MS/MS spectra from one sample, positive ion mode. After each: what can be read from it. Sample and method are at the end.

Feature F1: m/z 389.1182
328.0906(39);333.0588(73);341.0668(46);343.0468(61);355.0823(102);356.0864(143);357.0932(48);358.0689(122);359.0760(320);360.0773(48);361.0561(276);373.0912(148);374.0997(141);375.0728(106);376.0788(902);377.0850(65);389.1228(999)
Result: Best ion formula, uncertain: C20H21O8+. Elutes at 10.2 min.

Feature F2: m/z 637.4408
127.1119(277) (C8H15O+);128.1172(35);143.0748(37);145.1029(59) (C11H13+);147.1195(47);149.1326(67) (C11H17+);159.1148(93) (C12H15+);161.1317(212) (C12H17+);162.1314(52);173.1280(37);173.1584(38);179.1153(47);187.1488(64) (C14H19+);191.1037(46);193.1220(86) (C12H17O2+);199.1524(39);207.1352(36);212.0262(38);213.1648(44) (C16H21+);221.1541(42) (C14H21O2+);227.1671(53);245.1579(74);255.2098(342) (C19H27+);256.2132(63);273.2223(309) (C19H29O+);274.2247(126);275.2196(53) (C15H31O4+);283.2083(137) (C20H27O+);291.2166(49) (C15H31O5+);301.2146(999) (C20H29O2+);302.2217(292);303.2502(61) (C17H35O4+);319.2319(177);320.2385(37);320.3323(36);337.2407(35)
Result: Best ion formula, uncertain: C40H61O6+. Elutes at 11.2 min.

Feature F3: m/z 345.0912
269.0463(128) (C15H9O5+ (loss of C3H8O2));284.0684(148);287.0545(301) (C15H11O6+ (loss of C3H6O));288.0610(39);295.0611(209) (C17H11O5+ (loss of CH6O2));311.0550(238) (C17H11O6+ (loss of CH6O));312.0628(999);313.0673(167);315.0498(189) (C16H11O7+ (loss of C2H6));329.0658(525) (C17H13O7+ (loss of CH4));330.0727(649);331.0770(129)
Result: Best ion formula, uncertain: C18H17O7+. Elutes at 11.4 min.

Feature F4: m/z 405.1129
329.0609(12);341.0671(11) (C18H13O7+ (loss of C2H8O2));344.0895(14);347.0736(31) (C17H15O8+ (loss of C3H6O));348.0776(7);357.0602(34) (C18H13O8+ (loss of C2H8O));358.0657(9);360.0784(7);361.0926(8);372.0843(81);373.0877(25);375.0710(107) (C18H15O9+ (loss of C2H6));376.0759(19);389.0867(82) (C19H17O9+ (loss of CH4));390.0948(209);391.0979(42);405.1176(999) (C20H21O9+ precursor)
Result: Tentatively 5,3'-Dihydroxy-3,6,7,4',5'-pentamethoxyflavone, COc1cc(-c2oc3cc(OC)c(OC)c(O)c3c(=O)c2OC)cc(O)c1OC or a related isomer (C20H20O9, [M+H]+). Likely class: Flavonoids. Elutes at 12.1 min.

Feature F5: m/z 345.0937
95.0860(100) (C7H11+);127.1654(112);135.0436(146) (C8H7O2+);202.0790(112);255.2088(106);263.2243(123);268.1678(133);281.0435(604) (C16H9O5+ (loss of C2H8O2));281.1583(106);282.0363(189);282.0992(114);285.0668(143);287.0608(256);311.0534(144) (C17H11O6+ (loss of CH6O));311.1802(173);312.0658(999);313.0627(216);315.0569(321);316.0521(146);329.0660(566) (C17H13O7+ (loss of CH4));330.0762(889);331.0672(133);332.0626(127)
Result: Tentatively santin, COc1ccc(-c2oc3cc(O)c(OC)c(O)c3c(=O)c2OC)cc1 or a related isomer (C18H16O7, [M+H]+). Likely class: Flavonoids. Elutes at 12.8 min.
Ranked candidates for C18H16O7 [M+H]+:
santin, COc1ccc(-c2oc3cc(O)c(OC)c(O)c3c(=O)c2OC)cc1 (23%)
5,7dihydroxy,3,6,3'trimethoxyflavone, COc1cccc(-c2oc3cc(O)c(OC)c(O)c3c(=O)c2OC)c1 (4%)
not listed (73%)

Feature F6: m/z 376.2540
209.1282(45) (C11H17N2O2+);210.1270(6);218.1248(15);219.1094(8);275.1769(22) (C16H23N2O2+ (*c1cc(NC(=O)C(C)(C)C)cc(NC(=O)C(C)(C)C)c1));292.2003(87) (C16H26N3O2+ (*Nc1cc(NC(=O)C(C)(C)C)cc(NC(=O)C(C)(C)C)c1));293.1880(78);294.1919(13);294.2497(6);295.2000(5);302.1870(134) (C17H24N3O2+ (loss of C4H10O));303.1898(22);358.2488(22) (C21H32N3O2+ (loss of H2O));359.2540(5);376.2594(999) (C21H34N3O3+ precursor)
Result: [M+H]+ of C21H33N3O3, probably CC(C)(C)C(=O)Nc1cc(NC(=O)C(C)(C)C)cc(NC(=O)C(C)(C)C)c1. Elutes at 12.9 min.
Ranked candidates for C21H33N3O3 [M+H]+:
CC(C)(C)C(=O)Nc1cc(NC(=O)C(C)(C)C)cc(NC(=O)C(C)(C)C)c1 (75%)
not listed (25%)

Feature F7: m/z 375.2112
67.0549(203) (C5H7+);83.0494(539) (C5H7O+);95.0498(999) (C6H7O+);95.0846(98) (C7H11+);96.0513(77);107.0464(65);113.0953(77) (C7H13O+);119.0867(87) (C9H11+);123.1144(90);133.0982(140);135.0800(79) (C9H11O+);135.1278(81);159.1159(63) (C12H15+);163.1061(64);173.1300(72);175.0726(63);175.1492(102) (C13H19+);185.1697(66);191.1407(200) (C13H19O+);192.1451(88);201.1293(485) (C14H17O+);202.1337(186);203.1350(105);213.1265(92) (C15H17O+);219.1386(96) (C14H19O2+);229.1292(75);231.1327(72);233.1475(63);247.1442(66);269.1872(81) (C19H25O+);292.1952(117);297.1900(100);302.1801(72);315.1967(393) (C20H27O3+ (loss of C2H4O2));316.2003(72);333.2003(117)
Result: Best ion formula, uncertain: C22H31O5+. Elutes at 13.2 min.

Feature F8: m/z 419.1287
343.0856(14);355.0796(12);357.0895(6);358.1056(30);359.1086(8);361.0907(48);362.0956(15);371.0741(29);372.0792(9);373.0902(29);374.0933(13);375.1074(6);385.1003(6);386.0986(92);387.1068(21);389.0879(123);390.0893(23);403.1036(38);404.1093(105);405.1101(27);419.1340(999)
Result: Probably not a sample metabolite as such: iron adduct ion, FeC16H29NO8+. Elutes at 13.7 min.

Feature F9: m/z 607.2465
81.0714(26) (C6H9+);83.0859(51) (C6H11+);93.0682(17);95.0839(40);97.0953(21);109.1012(26) (C8H13+);123.1193(20);131.0900(19);133.0984(42);139.0858(24);145.0969(21);149.1352(26);175.1594(25);179.1068(112) (C11H15O2+);180.1081(29);187.1457(19);188.1423(22);193.1254(27);201.1663(31);207.1363(32);221.1548(52) (C14H21O2+);229.1673(19);233.1540(76) (C15H21O2+);233.1947(34);247.1707(84) (C16H23O2+);248.1724(22);257.2277(101) (C19H29+);258.2341(39);275.1969(18) (C16H28NaO2+);285.2218(71);286.2267(33);303.2371(158);304.2354(69);547.2225(37);547.2811(22);607.2552(999) (C32H40NaO10+ precursor)
Result: Best ion formula, uncertain: C32H40NaO10+. This scan alone may not settle the call. Elutes at 19.2 min.

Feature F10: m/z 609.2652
392.2517(15);531.2187(13) (C26H36NaO10+ (loss of C6H6));531.3000(13);550.3118(17);559.2295(18);559.3052(15);591.2561(102) (C32H40NaO9+ (loss of H2O));592.2570(51);593.2625(14);607.2847(16);609.2651(999) (C32H42NaO10+ precursor)
Result: Best ion formula, uncertain: C32H42NaO10+. This scan alone may not settle the call. Elutes at 20.7 min.

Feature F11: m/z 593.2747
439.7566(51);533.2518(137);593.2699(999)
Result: Best ion formula, uncertain: C32H42NaO9+. This scan alone may not settle the call. Elutes at 21.6 min.

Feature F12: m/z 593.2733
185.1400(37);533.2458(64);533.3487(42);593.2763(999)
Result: Best ion formula, uncertain: C32H42NaO9+. This scan alone may not settle the call. Elutes at 21.6 min.

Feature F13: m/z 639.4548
97.1053(48);109.1017(73) (C8H13+);123.1130(76);127.1102(316) (C8H15O+);145.1030(83);155.0934(48);159.1167(82) (C12H15+);179.1071(59) (C11H15O2+);187.1483(68) (C14H19+);189.0883(54);193.1214(51) (C12H17O2+);194.1263(48);199.1457(61) (C15H19+);217.1196(60) (C14H17O2+);227.1746(68);233.1519(49) (C15H21O2+);245.1500(79);245.2236(138) (C18H29+);255.2125(165) (C19H27+);256.2121(71);257.2300(101);258.2270(59);273.2196(474) (C19H29O+);274.2245(121);283.2011(156);285.2166(51);291.2268(107);301.2177(999) (C20H29O2+);302.2195(180);303.2309(389) (C20H31O2+);303.2807(148);304.2361(62);319.2251(156) (C20H31O3+);321.2384(137) (C20H33O3+);621.4709(114);622.4499(69)
Result: Best ion formula, uncertain: C40H63O6+. This scan alone may not settle the call. Elutes at 22.7 min.

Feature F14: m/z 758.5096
95.0840(52) (C7H11+);109.0990(78);119.0913(56);123.1157(60) (C9H15+);127.1109(213) (C8H15O+);145.1003(67) (C11H13+);161.1305(74) (C12H17+);179.1073(83) (C11H15O2+);193.1221(61) (C12H17O2+);229.1596(58) (C16H21O+);233.1548(111) (C15H21O2+);233.1928(55);245.1556(58) (C16H21O2+);247.1706(121) (C16H23O2+);255.2095(246) (C19H27+);256.2094(57);257.2249(219) (C19H29+);258.2288(57);261.1777(59);273.2186(383) (C19H29O+);274.2216(108);283.1994(110);285.2202(164) (C20H29O+);286.2242(56);301.2137(999) (C20H29O2+);302.2162(254);303.2308(726) (C20H31O2+);304.2405(85);319.2276(509) (C20H31O3+);320.2299(91);603.4396(449) (C33H63O9+);604.4421(212);604.5087(109);605.4682(71) (C33H65O9+);621.4636(109);622.4411(117) (C39H60NO5+)
Result: Best ion formula, uncertain: C44H72NO9+. Elutes at 23.0 min.

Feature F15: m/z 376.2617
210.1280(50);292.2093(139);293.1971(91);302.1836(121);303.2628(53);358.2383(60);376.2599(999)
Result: Best ion formula, uncertain: C21H34N3O3+. This scan alone may not settle the call. Elutes at 23.8 min.

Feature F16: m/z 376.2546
177.1449(67);209.1306(119) (C11H17N2O2+);215.1770(75);292.2059(184);293.2415(82);294.1761(120);302.1866(149) (C17H24N3O2+ (loss of C4H10O));344.2301(50) (C20H30N3O2+ (loss of CH4O));358.2467(124) (C21H32N3O2+ (loss of H2O));359.2408(78);360.0856(54);376.2578(999) (C21H34N3O3+ precursor)
Result: Best ion formula, uncertain: C21H34N3O3+. This scan alone may not settle the call. Elutes at 23.9 min.

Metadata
Organism: Eremophila obliquisepala
Instrument: micrOTOF-Q II
Material: leaf extract
Phylogenetic clade: h12
Setting: eremean
Dataset: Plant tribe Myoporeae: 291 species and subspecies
Tags: Eremophila, Scrophulariaceae, Myoporeae, diterpenoid, serrulatane, viscidane
Repository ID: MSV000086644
